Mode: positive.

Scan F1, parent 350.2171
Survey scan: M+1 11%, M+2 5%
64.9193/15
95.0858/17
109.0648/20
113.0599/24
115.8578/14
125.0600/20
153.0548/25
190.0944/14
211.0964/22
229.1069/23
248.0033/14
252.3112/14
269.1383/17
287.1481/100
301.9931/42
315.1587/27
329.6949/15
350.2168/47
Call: By mass alone: 125.0600 C7H9O2+, 113.0599 C6H9O2+, 109.0648 C7H9O+, 95.0858 C7H11+. RT = 1.5 min Collision energy 35.

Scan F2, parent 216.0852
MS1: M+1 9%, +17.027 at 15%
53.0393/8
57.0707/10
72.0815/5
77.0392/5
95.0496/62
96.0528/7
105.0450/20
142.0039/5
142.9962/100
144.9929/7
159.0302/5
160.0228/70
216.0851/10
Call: Losses from the precursor: C4H8 to 160.0228. By mass alone: 105.0450 C6H5N2+, 95.0496 C6H7O+, 77.0392 C6H5+. RT = 1.3 min Collision energy 35.

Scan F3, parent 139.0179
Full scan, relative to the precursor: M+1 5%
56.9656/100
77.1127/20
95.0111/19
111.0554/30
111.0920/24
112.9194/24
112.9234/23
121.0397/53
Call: No confident match or formula. RT = 1.1 min Collision energy 35.

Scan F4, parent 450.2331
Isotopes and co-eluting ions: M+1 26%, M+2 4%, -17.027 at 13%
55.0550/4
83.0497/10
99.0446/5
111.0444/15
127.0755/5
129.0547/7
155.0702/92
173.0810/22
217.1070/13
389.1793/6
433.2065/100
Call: Composition C20H36NO10+; not identified further. Likely class: Carboxylic acids and derivatives. RT = 1.5 min Collision energy 35.
Assigned peaks: m/z 55.0550 C4H7+; m/z 83.0497 C5H7O+; m/z 99.0446 C5H7O2+; m/z 111.0444 C6H7O2+; m/z 127.0755 C7H11O2+; m/z 129.0547 C6H9O3+; m/z 155.0702 C8H11O3+; m/z 173.0810 C8H13O4+; m/z 217.1070 C10H17O5+

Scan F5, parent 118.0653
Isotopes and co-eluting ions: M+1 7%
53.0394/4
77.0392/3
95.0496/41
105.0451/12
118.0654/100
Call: Best ion formula, uncertain: C8H8N+. RT = 1.2 min Collision energy 35.

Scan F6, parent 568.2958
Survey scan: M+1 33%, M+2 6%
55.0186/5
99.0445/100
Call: Likely formula C25H42O13 ([M+NH4]+, ion C25H46NO13+). RT = 1.4 min Collision energy 35.
Assigned peaks: m/z 55.0186 C3H3O+; m/z 99.0445 C5H7O2+

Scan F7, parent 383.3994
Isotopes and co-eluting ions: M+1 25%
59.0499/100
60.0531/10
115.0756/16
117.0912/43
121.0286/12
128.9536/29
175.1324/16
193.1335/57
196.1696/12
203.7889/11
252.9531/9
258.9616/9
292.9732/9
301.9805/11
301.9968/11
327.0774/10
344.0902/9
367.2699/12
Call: By mass alone: 117.0912 C6H13O2+, 115.0756 C6H11O2+. RT = 1.3 min Collision energy 35.

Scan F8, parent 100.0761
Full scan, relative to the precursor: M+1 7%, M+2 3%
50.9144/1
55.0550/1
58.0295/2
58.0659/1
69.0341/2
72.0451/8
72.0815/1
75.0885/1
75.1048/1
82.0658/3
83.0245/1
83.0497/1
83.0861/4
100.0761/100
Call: Losses from the precursor: H2O to 82.0658, C2H4 to 72.0451, CH5N to 69.0341, C3H6 to 58.0295. By mass alone: 83.0497 C5H7O+, 82.0658 C5H8N+, 69.0341 C4H5O+. RT = 1.1 min Collision energy 35.

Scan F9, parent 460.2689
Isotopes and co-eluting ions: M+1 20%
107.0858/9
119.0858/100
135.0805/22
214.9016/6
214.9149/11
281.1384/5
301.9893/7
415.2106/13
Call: Best ion formula, uncertain: C26H38NO6+. A better scan would help confirm this. RT = 1.4 min Collision energy 35.
Assigned peaks: m/z 107.0858 C8H11+; m/z 119.0858 C9H11+; m/z 135.0805 C9H11O+; m/z 281.1384 C15H21O5+

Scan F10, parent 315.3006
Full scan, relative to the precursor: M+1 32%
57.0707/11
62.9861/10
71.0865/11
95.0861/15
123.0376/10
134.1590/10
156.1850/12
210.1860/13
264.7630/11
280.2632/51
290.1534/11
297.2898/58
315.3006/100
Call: Best ion formula, uncertain: C18H39N2O2+. A better scan would help confirm this. RT = 1.1 min Collision energy 35.

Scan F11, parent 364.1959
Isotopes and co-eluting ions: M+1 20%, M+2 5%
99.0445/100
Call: Likely C=CC(=O)OCCOCCOCCOCCOCCOC(=O)C=C (C16H26O8, [M+NH4]+). RT = 1.3 min Collision energy 35.
Candidates for C16H26O8 [M+NH4]+, with the chance of each: C=CC(=O)OCCOCCOCCOCCOCCOC(=O)C=C: 70%; not listed: 30%
Assigned peaks: m/z 99.0445 C5H7O2+ (piece *CCOC(=O)C=C)

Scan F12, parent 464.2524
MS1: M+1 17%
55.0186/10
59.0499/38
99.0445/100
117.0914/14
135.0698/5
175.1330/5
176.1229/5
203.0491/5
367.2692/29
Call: By mass alone: 117.0914 C6H13O2+, 99.0445 C5H7O2+. RT = 1.4 min Collision energy 35.

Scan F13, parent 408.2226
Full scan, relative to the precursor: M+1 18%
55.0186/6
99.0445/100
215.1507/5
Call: [M+NH4]+ of C18H30O9; best candidate, uncertain: C=CC(=O)OCCOCCOCCOCCOCCOCCOC(=O)C=C. Likely class: Carboxylic acids and derivatives. RT = 1.4 min Collision energy 35.
Candidates for C18H30O9 [M+NH4]+, with the chance of each: C=CC(=O)OCCOCCOCCOCCOCCOCCOC(=O)C=C: 63%; C=CC(=O)OC(C)OCCOCCOCCOCCOC(C)OC(=O)C=C: 5%; not listed: 32%
Assigned peaks: m/z 55.0186 C3H3O+; m/z 99.0445 C5H7O2+

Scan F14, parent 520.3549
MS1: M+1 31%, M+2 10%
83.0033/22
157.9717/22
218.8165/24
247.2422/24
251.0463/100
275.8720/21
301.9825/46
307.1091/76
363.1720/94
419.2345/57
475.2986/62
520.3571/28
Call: Best ion formula, uncertain: C30H51NO4P+. RT = 1.1 min Collision energy 35.
Assigned peaks: m/z 247.2422 C18H31+; m/z 307.1091 C16H20O4P+; m/z 363.1720 C20H28O4P+; m/z 419.2345 C24H36O4P+; m/z 475.2986 C28H44O4P+; m/z 520.3571 precursor

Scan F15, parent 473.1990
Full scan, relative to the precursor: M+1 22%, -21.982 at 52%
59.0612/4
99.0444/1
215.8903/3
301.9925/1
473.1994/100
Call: Composition C20H34NaO11+; not identified further. Another ion of the same compound would help confirm this. RT = 1.6 min Collision energy 35.

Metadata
Instrument: Q Exactive
Preparation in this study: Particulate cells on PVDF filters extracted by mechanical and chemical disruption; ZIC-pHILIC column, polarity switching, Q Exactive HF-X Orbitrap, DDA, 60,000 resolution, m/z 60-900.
Setting: Puget Sound seawater, 8 m depth, summer
Material: marine particulate matter on filter
Time: 6 hours
Method: HILIC positive mode DDA
Treatment: 13C7,15N-labelled homarine
Dose: 90 nM
Latitude and longitude as deposited: 48.15 N, 123.01 W
Study: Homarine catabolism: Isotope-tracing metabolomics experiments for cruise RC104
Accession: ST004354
